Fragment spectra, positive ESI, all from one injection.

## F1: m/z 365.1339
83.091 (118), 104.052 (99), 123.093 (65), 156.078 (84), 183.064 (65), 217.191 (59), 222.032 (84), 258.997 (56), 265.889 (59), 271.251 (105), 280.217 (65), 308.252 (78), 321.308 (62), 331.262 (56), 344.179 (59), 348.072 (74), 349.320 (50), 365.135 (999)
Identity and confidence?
Ion formula probably C20H22NaO5+. This ion alone may not settle the call. Retention 5.9 min.

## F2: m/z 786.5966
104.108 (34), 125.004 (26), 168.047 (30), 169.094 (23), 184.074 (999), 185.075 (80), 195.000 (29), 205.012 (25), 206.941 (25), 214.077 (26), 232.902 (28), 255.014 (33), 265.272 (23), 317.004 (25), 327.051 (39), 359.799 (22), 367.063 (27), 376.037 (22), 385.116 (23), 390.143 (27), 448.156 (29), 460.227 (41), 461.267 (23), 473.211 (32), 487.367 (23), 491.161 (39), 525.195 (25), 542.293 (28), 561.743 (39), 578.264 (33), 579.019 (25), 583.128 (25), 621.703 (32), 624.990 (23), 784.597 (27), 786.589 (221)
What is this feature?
Ion formula probably C44H85NO8P+. Estimated probability 0.74. Retention 5.8 min.

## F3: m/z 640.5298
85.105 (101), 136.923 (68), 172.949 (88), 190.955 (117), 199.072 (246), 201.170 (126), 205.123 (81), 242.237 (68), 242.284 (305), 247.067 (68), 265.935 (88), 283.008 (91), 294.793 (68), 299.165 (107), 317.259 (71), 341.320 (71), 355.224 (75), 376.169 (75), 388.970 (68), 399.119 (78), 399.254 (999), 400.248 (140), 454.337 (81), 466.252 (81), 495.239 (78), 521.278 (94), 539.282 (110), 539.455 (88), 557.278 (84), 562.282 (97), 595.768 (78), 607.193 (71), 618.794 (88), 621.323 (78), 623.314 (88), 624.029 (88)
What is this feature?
Ion formula probably C41H70NO4+. Estimated probability 0.55. Retention 5.9 min.

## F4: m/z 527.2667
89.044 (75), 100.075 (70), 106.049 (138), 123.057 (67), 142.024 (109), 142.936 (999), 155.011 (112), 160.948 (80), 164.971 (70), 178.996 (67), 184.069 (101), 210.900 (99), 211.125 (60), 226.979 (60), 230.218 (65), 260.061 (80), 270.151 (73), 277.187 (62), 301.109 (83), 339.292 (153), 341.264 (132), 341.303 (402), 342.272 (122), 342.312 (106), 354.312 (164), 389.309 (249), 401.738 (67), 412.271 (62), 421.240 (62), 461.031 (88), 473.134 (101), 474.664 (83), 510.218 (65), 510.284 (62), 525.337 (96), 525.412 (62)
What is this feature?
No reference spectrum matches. No formula scored well. Fragments with one fitting formula: 106.049 C3H8NO3+. Retention 5.8 min.

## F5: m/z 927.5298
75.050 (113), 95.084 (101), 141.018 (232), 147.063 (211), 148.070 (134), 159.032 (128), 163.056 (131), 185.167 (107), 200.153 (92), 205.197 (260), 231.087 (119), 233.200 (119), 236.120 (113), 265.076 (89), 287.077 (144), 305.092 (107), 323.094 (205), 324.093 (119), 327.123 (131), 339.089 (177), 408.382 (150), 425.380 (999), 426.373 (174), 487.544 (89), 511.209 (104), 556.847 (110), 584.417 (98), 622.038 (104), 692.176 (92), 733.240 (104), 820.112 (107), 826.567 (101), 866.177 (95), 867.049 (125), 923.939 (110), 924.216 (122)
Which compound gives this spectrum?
Peaks explained: 425.380 C30H49O+, 339.089 C19H15O6+, 323.094 C19H15O5+, 287.077 C12H15O8+, 205.197 C15H25+, 141.018 C6H5O4+. [M+H]+ of C48H78O17; a weak lead is CC1OC(OC2C(OC3C(OC4CCC5(C)C(CCC6(C)C5CC=C5C7CC(C)(C)CC(O)C7(C)CCC56C)C4(C)C)OC(C(=O)O)C(O)C3O)OC(CO)C(O)C2O)C(O)C(O)C1O or something close to it. Estimated probability 0.55. Retention 4.8 min.

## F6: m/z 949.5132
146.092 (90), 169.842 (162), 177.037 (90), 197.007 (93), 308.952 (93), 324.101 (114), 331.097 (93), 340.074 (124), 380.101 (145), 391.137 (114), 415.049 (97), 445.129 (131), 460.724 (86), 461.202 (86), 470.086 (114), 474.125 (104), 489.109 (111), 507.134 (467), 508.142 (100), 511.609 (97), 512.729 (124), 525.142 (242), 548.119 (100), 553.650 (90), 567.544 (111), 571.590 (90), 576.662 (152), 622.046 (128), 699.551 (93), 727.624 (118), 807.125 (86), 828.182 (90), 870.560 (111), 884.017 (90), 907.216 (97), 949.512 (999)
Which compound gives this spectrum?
[M+Na]+ of C48H78O17; a weak lead is CC1OC(OC2C(OC3C(OC4CCC5(C)C(CCC6(C)C5CC=C5C7CC(C)(C)CC(O)C7(C)CCC56C)C4(C)C)OC(C(=O)O)C(O)C3O)OC(CO)C(O)C2O)C(O)C(O)C1O or something close to it. Estimated probability 0.58. Retention 4.8 min.
Candidates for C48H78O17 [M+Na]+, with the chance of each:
- CC1OC(OC2C(OC3C(OC4CCC5(C)C(CCC6(C)C5CC=C5C7CC(C)(C)CC(O)C7(C)CCC56C)C4(C)C)OC(C(=O)O)C(O)C3O)OC(CO)C(O)C2O)C(O)C(O)C1O: 0.44
- not listed: 0.56

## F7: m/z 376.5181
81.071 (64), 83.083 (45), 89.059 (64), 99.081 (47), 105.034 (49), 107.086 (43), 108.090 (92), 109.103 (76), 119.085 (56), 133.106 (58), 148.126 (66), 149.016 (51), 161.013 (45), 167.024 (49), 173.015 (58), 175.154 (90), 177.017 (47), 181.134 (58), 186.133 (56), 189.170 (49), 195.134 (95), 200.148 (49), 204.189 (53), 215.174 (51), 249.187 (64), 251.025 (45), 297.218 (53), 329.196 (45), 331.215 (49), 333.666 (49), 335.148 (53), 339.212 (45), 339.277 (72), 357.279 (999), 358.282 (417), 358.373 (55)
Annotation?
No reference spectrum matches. No formula scored well. Fragments with one fitting formula: 109.103 C8H13+, 89.059 C4H9O2+, 81.071 C6H9+. Retention 5.2 min.

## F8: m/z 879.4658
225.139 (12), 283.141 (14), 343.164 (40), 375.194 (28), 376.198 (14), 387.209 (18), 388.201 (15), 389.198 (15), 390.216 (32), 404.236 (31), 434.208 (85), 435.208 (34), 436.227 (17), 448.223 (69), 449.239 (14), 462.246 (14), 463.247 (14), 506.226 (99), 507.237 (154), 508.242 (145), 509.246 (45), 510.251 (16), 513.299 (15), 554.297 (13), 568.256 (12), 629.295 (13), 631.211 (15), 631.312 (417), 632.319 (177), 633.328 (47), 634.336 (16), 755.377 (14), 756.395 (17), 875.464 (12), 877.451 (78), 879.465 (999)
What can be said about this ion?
Composition C42H71O19+; not identified further. A better scan would help confirm this. Retention 4.1 min.

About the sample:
Species: Homo sapiens
Acquired on: impact
Method: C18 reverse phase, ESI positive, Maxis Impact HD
Clinical group: healthy
Material: feces
Time: day 24
Extract: ethanol-water (9:1)
Project: Malawi Legume Study
